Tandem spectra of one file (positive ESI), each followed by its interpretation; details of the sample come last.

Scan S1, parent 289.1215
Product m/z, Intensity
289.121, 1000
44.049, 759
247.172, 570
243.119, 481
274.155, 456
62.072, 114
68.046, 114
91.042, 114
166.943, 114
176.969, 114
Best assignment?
Precursor loses CH2O2 to 243.119. Fragments with one fitting formula: 44.049 C2H6N+. No formula scored well. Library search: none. tR 19.6 min. CE 20.

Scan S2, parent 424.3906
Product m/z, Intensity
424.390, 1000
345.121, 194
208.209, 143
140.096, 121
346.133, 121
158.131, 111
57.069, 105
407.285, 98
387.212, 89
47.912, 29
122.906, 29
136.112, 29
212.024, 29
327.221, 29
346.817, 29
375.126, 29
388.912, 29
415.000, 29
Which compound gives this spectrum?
Fragments with one fitting formula: 136.112 C9H14N+, 57.069 C4H9+. No formula scored well. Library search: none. tR 19.5 min. CE 20.

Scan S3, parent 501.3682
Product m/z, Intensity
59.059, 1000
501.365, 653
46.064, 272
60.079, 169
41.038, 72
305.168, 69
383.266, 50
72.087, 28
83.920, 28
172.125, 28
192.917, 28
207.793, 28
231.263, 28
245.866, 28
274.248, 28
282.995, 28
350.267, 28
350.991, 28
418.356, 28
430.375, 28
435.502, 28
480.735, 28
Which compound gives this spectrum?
Fragments with one fitting formula: 60.079 C3H10N+, 59.059 C2H7N2+, 46.064 C2H8N+, 41.038 C3H5+. No formula scored well. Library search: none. tR 19.5 min. CE 20.

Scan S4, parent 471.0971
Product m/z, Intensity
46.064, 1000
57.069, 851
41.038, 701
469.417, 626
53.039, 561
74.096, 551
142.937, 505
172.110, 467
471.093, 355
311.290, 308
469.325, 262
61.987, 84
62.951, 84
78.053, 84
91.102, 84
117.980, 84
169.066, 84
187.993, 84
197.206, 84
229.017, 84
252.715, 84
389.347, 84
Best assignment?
Fragments with one fitting formula: 78.053 C2H8NO2+, 74.096 C4H12N+, 57.069 C4H9+, 53.039 C4H5+, 46.064 C2H8N+, 41.038 C3H5+. No formula scored well. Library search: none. tR 19.5 min. CE 20.

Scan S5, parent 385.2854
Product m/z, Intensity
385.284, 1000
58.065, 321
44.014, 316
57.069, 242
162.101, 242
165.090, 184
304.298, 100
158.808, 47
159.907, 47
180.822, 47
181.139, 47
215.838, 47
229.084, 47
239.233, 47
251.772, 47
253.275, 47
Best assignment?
Fragments with one fitting formula: 58.065 C3H8N+, 57.069 C4H9+. No formula scored well. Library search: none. tR 19.5 min. CE 20.

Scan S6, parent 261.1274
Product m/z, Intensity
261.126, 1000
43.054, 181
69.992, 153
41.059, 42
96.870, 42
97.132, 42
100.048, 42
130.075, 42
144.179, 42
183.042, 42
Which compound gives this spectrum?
Fragments with one fitting formula: 100.048 C3H6N3O+, 43.054 C3H7+. No formula scored well. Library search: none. tR 19.5 min. CE 20.

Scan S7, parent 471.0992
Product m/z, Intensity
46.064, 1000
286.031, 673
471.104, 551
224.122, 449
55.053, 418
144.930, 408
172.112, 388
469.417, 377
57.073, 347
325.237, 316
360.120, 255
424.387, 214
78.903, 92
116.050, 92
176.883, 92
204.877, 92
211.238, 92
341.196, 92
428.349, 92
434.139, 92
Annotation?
Fragments with one fitting formula: 55.053 C4H7+, 46.064 C2H8N+. No formula scored well. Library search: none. tR 19.5 min. CE 20.

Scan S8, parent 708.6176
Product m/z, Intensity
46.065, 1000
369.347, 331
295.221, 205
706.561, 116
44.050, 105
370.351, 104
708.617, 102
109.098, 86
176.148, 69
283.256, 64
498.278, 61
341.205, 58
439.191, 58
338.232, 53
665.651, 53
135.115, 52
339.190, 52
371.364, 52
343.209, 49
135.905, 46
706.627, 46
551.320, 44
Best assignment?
Fragments with one fitting formula: 46.065 C2H8N+, 44.050 C2H6N+. No formula scored well. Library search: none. tR 19.5 min. CE 20.

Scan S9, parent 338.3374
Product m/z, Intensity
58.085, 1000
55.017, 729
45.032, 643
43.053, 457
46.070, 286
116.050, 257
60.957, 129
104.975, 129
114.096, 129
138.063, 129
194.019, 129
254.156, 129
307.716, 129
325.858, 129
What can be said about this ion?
Ion formula probably C22H44NO+. A better scan would help confirm this. tR 19.5 min. CE 20.

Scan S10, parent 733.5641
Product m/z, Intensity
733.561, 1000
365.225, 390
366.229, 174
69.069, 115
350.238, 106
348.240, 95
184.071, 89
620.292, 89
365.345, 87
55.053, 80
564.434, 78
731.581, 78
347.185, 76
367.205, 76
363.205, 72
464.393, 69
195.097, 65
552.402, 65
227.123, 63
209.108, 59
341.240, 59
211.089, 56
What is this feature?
Fragments with one fitting formula: 69.069 C5H9+, 55.053 C4H7+. No formula scored well. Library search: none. tR 19.5 min. CE 20.

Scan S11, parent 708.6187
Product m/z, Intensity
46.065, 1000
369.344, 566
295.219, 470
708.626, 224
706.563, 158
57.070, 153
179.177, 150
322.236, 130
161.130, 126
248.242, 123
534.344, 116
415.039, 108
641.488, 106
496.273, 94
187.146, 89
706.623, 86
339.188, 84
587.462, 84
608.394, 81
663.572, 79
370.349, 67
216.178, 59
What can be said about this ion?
Fragments with one fitting formula: 57.070 C4H9+, 46.065 C2H8N+. No formula scored well. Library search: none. tR 19.5 min. CE 20.

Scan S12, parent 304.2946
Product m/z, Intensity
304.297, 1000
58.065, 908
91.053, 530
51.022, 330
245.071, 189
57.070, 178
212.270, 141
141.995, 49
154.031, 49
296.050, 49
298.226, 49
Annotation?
Composition C21H38N+; not identified further. Class: Benzene and substituted derivatives. A better scan would help confirm this. tR 19.5 min. CE 20.
Peak assignments: 51.022: C4H3+ | 57.070: C4H9+ | 58.065: C3H8N+ | 91.053: C7H7+ | 304.297: C21H38N+ precursor

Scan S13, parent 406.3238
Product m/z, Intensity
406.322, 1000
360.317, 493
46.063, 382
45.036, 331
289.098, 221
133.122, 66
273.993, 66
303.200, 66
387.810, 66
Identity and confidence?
Precursor loses CH2O2 to 360.317. Fragments with one fitting formula: 133.122 C7H17O2+, 46.063 C2H8N+. No formula scored well. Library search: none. tR 19.5 min. CE 20.

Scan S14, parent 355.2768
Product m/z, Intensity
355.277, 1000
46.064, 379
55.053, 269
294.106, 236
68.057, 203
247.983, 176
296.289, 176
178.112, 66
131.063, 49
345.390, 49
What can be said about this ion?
Fragments with one fitting formula: 55.053 C4H7+, 46.064 C2H8N+. No formula scored well. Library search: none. tR 19.5 min. CE 20.

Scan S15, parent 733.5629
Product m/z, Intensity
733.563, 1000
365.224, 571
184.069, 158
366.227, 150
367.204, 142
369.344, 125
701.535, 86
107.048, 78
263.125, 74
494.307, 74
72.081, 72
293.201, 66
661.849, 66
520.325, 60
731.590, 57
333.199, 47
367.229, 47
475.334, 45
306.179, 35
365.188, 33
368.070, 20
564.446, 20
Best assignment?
Precursor loses CH4O to 701.535. Fragments with one fitting formula: 72.081 C4H10N+. No formula scored well. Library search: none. tR 19.5 min. CE 20.

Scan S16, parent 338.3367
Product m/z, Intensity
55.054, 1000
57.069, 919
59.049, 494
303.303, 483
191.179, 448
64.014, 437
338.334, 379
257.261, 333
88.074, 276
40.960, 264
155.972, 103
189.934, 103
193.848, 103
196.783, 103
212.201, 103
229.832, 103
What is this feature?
Composition C22H44NO+; not identified further. A better scan would help confirm this. tR 19.5 min. CE 20.
Peak assignments: 55.054: C4H7+ | 57.069: C4H9+ | 59.049: C3H7O+ | 88.074: C4H10NO+ | 212.201: C13H26NO+ loss of C9H18 | 303.303: C22H39+ loss of H2O + NH3

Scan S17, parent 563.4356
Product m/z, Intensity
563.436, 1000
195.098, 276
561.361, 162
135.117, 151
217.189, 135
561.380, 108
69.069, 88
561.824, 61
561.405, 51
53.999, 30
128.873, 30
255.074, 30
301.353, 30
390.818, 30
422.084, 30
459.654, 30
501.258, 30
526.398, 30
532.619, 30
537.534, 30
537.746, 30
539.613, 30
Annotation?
Fragments with one fitting formula: 135.117 C10H15+, 69.069 C5H9+. No formula scored well. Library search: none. tR 19.5 min. CE 20.

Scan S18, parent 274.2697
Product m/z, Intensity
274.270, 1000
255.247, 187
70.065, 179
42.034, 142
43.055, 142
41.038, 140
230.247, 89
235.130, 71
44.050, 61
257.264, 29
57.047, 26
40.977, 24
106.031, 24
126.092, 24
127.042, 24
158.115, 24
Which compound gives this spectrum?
Likely formula C16H35NO2 ([M+H]+, ion C16H36NO2+). A better scan would help confirm this. tR 19.5 min. CE 20.
Peak assignments: 41.038: C3H5+ | 42.034: C2H4N+ | 43.055: C3H7+ | 44.050: C2H6N+ | 70.065: C4H8N+ | 230.247: C14H32NO+ loss of C2H4O | 274.270: C16H36NO2+ precursor

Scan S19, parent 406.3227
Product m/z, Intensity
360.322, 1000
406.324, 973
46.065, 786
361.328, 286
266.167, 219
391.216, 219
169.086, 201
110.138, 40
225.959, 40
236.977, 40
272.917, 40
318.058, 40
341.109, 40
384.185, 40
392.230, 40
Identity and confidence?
Fragments with one fitting formula: 46.065 C2H8N+. Candidate ion formulas, none certain: C20H44N3O5+, score 0.27. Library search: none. tR 19.5 min. CE 20.

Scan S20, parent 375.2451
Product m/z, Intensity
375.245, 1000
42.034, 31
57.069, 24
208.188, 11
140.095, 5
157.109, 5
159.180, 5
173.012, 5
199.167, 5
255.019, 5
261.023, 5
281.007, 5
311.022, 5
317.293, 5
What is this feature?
Fragments with one fitting formula: 57.069 C4H9+, 42.034 C2H4N+. No formula scored well. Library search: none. tR 19.5 min. CE 20.

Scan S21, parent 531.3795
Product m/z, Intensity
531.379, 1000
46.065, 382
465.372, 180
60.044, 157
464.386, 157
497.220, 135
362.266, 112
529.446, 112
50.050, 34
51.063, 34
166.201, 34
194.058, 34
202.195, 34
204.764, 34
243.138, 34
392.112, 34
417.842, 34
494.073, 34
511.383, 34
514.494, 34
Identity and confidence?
Fragments with one fitting formula: 60.044 C2H6NO+, 46.065 C2H8N+. No formula scored well. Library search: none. tR 19.5 min. CE 20.

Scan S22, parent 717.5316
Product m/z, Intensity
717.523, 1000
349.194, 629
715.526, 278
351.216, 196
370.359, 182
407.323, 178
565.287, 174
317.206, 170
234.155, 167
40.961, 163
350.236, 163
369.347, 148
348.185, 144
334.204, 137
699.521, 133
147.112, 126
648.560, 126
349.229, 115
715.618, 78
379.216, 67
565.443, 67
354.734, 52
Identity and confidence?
Precursor loses H2O to 699.521. Candidate ion formulas, none certain: C42H73N2O7+, score 0.09. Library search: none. tR 19.5 min. CE 20.

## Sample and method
Organism: Homo sapiens
Acquired on: Bruker TIMS tof MS
Material: urine
Extract: FASP filtrate
Sample metadata: sample source: Urine; chromatography: Reversed phase; Bruker Intensity Solo 1.8 C18-2 (2.1 × 100 mm 1.8 μm 90 Å)
Data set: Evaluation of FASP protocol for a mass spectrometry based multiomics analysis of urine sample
